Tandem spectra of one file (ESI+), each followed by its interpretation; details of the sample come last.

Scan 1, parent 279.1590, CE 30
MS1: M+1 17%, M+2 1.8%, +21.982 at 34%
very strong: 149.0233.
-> Tentatively Dibutyl phthalate, CCCCOC(=O)c1ccccc1C(=O)OCCCC or a related isomer (C16H22O4, [M+H]+). Estimated probability 0.63. Observed at 5.6 min.
Structure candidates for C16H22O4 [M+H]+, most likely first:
  Dibutyl phthalate, CCCCOC(=O)c1ccccc1C(=O)OCCCC, p=0.48
  Diisobutyl phthalate, CC(C)COC(=O)c1ccccc1C(=O)OCC(C)C, p=0.07
  Octyl hydrogen phthalate, CCCCCCCCOC(=O)c1ccccc1C(=O)O, p=0.06
  none of these, p=0.39
Fragment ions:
  149.0233 C8H5O3+

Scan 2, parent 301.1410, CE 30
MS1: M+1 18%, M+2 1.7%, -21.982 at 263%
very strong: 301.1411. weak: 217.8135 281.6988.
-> The ion is C16H22NaO4+. This ion alone may not settle the call. Observed at 5.6 min.

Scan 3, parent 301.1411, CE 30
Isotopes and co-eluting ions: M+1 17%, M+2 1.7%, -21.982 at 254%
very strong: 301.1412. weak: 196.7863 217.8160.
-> The ion is C16H22NaO4+. This ion alone may not settle the call. Observed at 5.7 min.

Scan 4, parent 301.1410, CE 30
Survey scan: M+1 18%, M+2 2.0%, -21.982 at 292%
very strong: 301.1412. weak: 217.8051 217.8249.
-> The ion is C16H22NaO4+. This ion alone may not settle the call. Observed at 5.7 min.

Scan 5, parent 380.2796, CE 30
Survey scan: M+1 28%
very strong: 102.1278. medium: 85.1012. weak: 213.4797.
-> Ion formula probably C22H38NO4+. Estimated probability 0.74. Observed at 5.7 min.
Fragment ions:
  85.1012 C6H13+
  102.1278 C6H16N+

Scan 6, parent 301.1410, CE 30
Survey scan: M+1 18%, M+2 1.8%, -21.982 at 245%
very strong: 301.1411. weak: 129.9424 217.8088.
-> The ion is C16H22NaO4+. This ion alone may not settle the call. Observed at 5.8 min.

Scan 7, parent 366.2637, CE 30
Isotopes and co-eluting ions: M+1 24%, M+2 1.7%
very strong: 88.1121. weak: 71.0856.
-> Ion formula probably C21H36NO4+. Estimated probability 0.74. Observed at 5.8 min.
Fragment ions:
  71.0856 C5H11+
  88.1121 C5H14N+

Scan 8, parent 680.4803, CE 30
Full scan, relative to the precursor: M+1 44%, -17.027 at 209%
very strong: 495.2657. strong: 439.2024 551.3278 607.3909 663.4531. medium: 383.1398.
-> Likely Tris(2,4-di-tert-butylphenyl)phosphate, CC(C)(C)c1ccc(OP(=O)(Oc2ccc(C(C)(C)C)cc2C(C)(C)C)Oc2ccc(C(C)(C)C)cc2C(C)(C)C)c(C(C)(C)C)c1 (C42H63O4P, [M+NH4]+). Estimated probability 0.71. Observed at 5.8 min.
Structure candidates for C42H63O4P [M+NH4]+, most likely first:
  Tris(2,4-di-tert-butylphenyl)phosphate, CC(C)(C)c1ccc(OP(=O)(Oc2ccc(C(C)(C)C)cc2C(C)(C)C)Oc2ccc(C(C)(C)C)cc2C(C)(C)C)c(C(C)(C)C)c1, p=0.71
  tris(3,5-ditert-butylphenyl) phosphate, CC(C)(C)c1cc(OP(=O)(Oc2cc(C(C)(C)C)cc(C(C)(C)C)c2)Oc2cc(C(C)(C)C)cc(C(C)(C)C)c2)cc(C(C)(C)C)c1, p=0.04
  none of these, p=0.25
Fragment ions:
  383.1398 C22H24O4P+
  439.2024 C26H32O4P+
  495.2657 C30H40O4P+
  551.3278 C34H48O4P+
  607.3909 C38H56O4P+ (loss of C4H11N)
  663.4531 C42H64O4P+ (loss of NH3)

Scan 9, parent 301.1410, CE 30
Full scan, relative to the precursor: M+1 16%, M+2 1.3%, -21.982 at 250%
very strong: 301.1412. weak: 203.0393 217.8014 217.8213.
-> The ion is C16H22NaO4+. A better scan would help confirm this. Observed at 6.0 min.

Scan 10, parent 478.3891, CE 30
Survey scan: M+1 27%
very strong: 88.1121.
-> The ion is C29H52NO4+. Likely class: Steroids and steroid derivatives. Estimated probability 0.92. Observed at 6.0 min.
Fragment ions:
  88.1121 C5H14N+

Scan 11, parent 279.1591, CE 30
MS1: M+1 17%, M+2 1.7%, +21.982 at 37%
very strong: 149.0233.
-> Tentatively Dibutyl phthalate, CCCCOC(=O)c1ccccc1C(=O)OCCCC or a related isomer (C16H22O4, [M+H]+). Estimated probability 0.63. Observed at 6.0 min.
Structure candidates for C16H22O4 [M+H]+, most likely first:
  Dibutyl phthalate, CCCCOC(=O)c1ccccc1C(=O)OCCCC, p=0.48
  Diisobutyl phthalate, CC(C)COC(=O)c1ccccc1C(=O)OCC(C)C, p=0.07
  Octyl hydrogen phthalate, CCCCCCCCOC(=O)c1ccccc1C(=O)O, p=0.05
  Butyl isobutyl phthalate, CCCCOC(=O)c1ccccc1C(=O)OCC(C)C, p=0.03
  none of these, p=0.37
Fragment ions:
  149.0233 C8H5O3+

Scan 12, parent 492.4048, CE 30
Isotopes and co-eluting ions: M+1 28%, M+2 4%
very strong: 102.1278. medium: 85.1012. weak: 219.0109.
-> Ion formula probably C30H54NO4+. Estimated probability 0.71. Observed at 6.0 min.
Fragment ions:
  85.1012 C6H13+
  102.1278 C6H16N+

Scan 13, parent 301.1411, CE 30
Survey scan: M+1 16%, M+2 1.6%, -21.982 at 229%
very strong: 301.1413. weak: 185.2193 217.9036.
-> The ion is C16H22NaO4+. A better scan would help confirm this. Observed at 6.0 min.

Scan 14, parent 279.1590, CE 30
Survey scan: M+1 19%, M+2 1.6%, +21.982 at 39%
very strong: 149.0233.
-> Tentatively Dibutyl phthalate, CCCCOC(=O)c1ccccc1C(=O)OCCCC or a related isomer (C16H22O4, [M+H]+). Estimated probability 0.59. Observed at 6.1 min.
Structure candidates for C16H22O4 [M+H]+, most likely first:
  Dibutyl phthalate, CCCCOC(=O)c1ccccc1C(=O)OCCCC, p=0.47
  Octyl hydrogen phthalate, CCCCCCCCOC(=O)c1ccccc1C(=O)O, p=0.06
  Diisobutyl phthalate, CC(C)COC(=O)c1ccccc1C(=O)OCC(C)C, p=0.05
  none of these, p=0.42
Fragment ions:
  149.0233 C8H5O3+

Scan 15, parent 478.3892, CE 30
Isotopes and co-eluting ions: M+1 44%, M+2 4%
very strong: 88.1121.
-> Ion formula probably C29H52NO4+. Estimated probability 0.86. Observed at 6.1 min.
Fragment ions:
  88.1121 C5H14N+

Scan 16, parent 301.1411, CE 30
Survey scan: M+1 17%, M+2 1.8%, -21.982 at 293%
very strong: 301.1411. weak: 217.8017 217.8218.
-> The ion is C16H22NaO4+. A better scan would help confirm this. Observed at 6.1 min.

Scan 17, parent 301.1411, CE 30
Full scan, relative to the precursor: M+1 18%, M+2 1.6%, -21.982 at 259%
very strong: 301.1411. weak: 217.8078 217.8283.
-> The ion is C16H22NaO4+. A better scan would help confirm this. Observed at 6.2 min.

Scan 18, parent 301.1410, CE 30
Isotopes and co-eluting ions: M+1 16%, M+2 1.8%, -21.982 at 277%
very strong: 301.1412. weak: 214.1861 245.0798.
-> The ion is C16H22NaO4+. A better scan would help confirm this. Observed at 6.2 min.

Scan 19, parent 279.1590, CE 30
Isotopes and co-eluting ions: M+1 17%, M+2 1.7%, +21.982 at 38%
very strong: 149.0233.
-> Tentatively Dibutyl phthalate, CCCCOC(=O)c1ccccc1C(=O)OCCCC or a related isomer (C16H22O4, [M+H]+). Likely class: Benzene and substituted derivatives. A better scan would help confirm this. Estimated probability 0.57. Observed at 6.2 min.
Structure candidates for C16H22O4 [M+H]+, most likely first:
  Dibutyl phthalate, CCCCOC(=O)c1ccccc1C(=O)OCCCC, p=0.43
  Diisobutyl phthalate, CC(C)COC(=O)c1ccccc1C(=O)OCC(C)C, p=0.06
  Octyl hydrogen phthalate, CCCCCCCCOC(=O)c1ccccc1C(=O)O, p=0.05
  Butyl isobutyl phthalate, CCCCOC(=O)c1ccccc1C(=O)OCC(C)C, p=0.03
  none of these, p=0.43
Fragment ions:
  149.0233 C8H5O3+

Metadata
Species: Homo sapiens
Instrument: Thermo Q Exactive HF hybrid Orbitrap
Method: reversed phase C18, positive mode
Genotype: HADHA mutant
Material: iPSC-derived cardiomyocytes
Mass range: lowmz
Treatment: fatty acid supplementation
Time: 6 days
Study: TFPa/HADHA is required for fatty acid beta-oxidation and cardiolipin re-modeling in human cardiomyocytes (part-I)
